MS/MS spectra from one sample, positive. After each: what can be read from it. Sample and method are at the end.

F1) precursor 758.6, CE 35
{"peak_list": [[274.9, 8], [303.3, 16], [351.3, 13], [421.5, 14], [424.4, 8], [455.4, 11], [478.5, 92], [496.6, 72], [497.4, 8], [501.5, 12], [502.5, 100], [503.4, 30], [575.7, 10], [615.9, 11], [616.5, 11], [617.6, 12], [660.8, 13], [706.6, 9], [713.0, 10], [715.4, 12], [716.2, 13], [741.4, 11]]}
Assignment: Best ion formula, uncertain: C42H81NO8P+. This spectrum alone may not be enough to confirm it. RT = 42.9 min

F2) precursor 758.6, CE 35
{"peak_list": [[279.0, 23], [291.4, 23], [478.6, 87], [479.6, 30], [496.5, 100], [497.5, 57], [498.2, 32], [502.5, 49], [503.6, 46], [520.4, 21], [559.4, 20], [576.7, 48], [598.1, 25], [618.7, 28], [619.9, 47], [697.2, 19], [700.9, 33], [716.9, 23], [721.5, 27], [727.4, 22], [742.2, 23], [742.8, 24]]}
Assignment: Best ion formula, uncertain: C42H81NO8P+. This spectrum alone may not be enough to confirm it. RT = 42.8 min

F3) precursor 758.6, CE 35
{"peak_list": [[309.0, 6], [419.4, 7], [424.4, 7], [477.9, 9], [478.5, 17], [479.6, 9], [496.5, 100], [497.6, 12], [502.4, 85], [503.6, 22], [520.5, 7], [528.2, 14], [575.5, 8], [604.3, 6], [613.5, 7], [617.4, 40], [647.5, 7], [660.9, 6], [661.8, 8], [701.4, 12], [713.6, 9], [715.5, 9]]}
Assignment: Best ion formula, uncertain: C42H81NO8P+. This spectrum alone may not be enough to confirm it. RT = 42.9 min

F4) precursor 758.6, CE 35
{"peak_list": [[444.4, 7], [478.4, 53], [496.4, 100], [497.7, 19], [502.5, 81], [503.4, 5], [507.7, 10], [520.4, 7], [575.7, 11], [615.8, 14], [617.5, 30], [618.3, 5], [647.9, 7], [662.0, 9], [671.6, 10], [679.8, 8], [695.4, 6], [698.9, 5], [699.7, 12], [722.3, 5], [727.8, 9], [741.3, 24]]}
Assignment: Best ion formula, uncertain: C42H81NO8P+. This spectrum alone may not be enough to confirm it. RT = 42.8 min

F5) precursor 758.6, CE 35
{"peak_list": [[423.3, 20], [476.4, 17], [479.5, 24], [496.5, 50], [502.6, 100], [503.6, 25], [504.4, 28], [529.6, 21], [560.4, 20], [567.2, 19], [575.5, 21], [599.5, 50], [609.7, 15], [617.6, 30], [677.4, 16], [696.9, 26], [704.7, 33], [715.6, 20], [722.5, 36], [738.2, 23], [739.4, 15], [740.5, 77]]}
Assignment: Best ion formula, uncertain: C42H81NO8P+. This spectrum alone may not be enough to confirm it. RT = 42.9 min

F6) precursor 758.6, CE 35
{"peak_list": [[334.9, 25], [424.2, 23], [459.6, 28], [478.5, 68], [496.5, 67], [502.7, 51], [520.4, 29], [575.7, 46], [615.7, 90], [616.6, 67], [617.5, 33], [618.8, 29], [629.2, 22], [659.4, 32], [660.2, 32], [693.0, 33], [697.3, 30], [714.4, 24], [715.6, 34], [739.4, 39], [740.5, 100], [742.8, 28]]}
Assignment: Best ion formula, uncertain: C42H81NO8P+. This spectrum alone may not be enough to confirm it. RT = 42.8 min

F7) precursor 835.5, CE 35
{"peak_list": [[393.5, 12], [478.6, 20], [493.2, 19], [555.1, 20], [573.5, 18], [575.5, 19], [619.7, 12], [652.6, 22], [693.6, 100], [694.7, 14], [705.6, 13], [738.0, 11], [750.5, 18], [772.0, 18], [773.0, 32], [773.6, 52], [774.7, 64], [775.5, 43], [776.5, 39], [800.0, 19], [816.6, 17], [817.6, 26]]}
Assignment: Best ion formula, uncertain: C48H76NaO10+. This spectrum alone may not be enough to confirm it. RT = 42.8 min

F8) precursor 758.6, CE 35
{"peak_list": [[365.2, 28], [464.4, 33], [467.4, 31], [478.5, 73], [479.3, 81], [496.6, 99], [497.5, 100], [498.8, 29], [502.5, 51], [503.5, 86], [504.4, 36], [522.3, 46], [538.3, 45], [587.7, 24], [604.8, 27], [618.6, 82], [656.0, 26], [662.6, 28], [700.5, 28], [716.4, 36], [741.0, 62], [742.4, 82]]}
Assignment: Best ion formula, uncertain: C42H81NO8P+. This spectrum alone may not be enough to confirm it. RT = 42.9 min

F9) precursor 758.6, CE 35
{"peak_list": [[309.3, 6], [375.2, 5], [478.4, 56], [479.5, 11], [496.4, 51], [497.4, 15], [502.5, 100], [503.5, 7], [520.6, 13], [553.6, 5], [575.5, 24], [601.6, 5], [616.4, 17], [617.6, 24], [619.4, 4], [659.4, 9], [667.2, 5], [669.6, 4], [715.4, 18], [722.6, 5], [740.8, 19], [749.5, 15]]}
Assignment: Best ion formula, uncertain: C42H81NO8P+. This spectrum alone may not be enough to confirm it. RT = 42.9 min

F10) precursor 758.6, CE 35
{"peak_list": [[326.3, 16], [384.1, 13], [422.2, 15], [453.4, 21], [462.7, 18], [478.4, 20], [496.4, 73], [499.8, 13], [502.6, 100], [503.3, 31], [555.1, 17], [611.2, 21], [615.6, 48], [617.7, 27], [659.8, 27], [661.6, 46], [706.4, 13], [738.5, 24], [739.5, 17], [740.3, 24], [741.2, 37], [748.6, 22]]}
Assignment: Best ion formula, uncertain: C42H81NO8P+. This spectrum alone may not be enough to confirm it. RT = 43.0 min

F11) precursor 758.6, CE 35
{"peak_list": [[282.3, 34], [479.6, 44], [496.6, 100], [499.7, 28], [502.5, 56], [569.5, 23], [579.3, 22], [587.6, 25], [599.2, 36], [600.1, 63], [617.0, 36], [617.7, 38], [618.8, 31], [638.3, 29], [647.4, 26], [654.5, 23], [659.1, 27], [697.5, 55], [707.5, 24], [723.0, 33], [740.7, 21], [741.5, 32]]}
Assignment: Best ion formula, uncertain: C42H81NO8P+. This spectrum alone may not be enough to confirm it. RT = 42.9 min

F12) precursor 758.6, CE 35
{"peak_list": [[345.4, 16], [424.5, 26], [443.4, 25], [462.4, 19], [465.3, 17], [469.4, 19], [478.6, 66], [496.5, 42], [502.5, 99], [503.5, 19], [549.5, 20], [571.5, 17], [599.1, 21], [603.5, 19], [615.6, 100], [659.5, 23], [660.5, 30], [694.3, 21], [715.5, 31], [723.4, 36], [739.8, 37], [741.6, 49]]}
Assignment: Best ion formula, uncertain: C42H81NO8P+. This spectrum alone may not be enough to confirm it. RT = 42.9 min

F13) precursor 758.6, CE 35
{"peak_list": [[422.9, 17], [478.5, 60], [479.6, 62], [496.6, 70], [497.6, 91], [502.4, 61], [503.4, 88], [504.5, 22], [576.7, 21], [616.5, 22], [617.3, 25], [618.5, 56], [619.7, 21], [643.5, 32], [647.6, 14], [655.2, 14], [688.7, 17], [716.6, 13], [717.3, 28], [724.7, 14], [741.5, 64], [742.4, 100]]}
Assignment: Best ion formula, uncertain: C42H81NO8P+. This spectrum alone may not be enough to confirm it. RT = 42.9 min

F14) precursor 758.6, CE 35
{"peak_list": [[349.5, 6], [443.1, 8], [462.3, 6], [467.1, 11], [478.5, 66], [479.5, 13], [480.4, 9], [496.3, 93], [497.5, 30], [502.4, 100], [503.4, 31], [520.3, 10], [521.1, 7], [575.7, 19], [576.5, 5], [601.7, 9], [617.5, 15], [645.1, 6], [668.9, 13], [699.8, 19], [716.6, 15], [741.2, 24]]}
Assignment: Best ion formula, uncertain: C42H81NO8P+. This spectrum alone may not be enough to confirm it. Confidence 0.76. RT = 42.8 min

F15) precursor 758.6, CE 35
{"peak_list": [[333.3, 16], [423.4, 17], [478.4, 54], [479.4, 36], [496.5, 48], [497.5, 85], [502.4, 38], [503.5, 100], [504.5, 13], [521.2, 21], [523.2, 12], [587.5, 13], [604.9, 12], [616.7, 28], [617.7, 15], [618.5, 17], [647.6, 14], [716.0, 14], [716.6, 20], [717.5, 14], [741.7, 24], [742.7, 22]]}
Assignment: Best ion formula, uncertain: C42H81NO8P+. This spectrum alone may not be enough to confirm it. Confidence 0.66. RT = 42.9 min

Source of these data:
Listed for the study as a whole: Medicago truncatula, blank sample
Instrument: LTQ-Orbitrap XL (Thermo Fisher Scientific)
Sample: cultivar: Jemalong A17; organism: Medicago truncatula; tissue: shoot
Title: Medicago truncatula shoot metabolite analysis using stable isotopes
